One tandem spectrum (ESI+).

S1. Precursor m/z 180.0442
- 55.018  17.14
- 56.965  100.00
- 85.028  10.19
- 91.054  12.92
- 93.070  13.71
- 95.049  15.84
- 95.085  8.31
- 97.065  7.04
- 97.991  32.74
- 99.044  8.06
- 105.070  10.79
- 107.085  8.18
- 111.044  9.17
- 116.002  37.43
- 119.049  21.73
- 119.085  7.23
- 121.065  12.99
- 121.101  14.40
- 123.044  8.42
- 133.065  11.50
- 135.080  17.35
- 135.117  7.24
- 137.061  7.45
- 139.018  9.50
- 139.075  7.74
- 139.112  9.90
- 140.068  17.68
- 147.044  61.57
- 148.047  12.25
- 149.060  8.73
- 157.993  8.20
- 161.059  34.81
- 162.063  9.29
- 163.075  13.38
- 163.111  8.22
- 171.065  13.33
By mass alone: 105.070 C8H9+, 99.044 C5H7O2+, 85.028 C4H5O2+, 55.018 C3H3O+. Retention time: 4.1 min.

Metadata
Source given for the study: built environment
Mass spectrometer: Q Exactive
Preparation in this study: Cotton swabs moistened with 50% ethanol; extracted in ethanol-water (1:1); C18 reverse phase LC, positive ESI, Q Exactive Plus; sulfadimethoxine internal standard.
This injection: setting: office building; material: cloth surface swab; method: C18 positive ESI Q Exactive Plus; surface location: floor_by_exit; extract: 50% ethanol
Dataset: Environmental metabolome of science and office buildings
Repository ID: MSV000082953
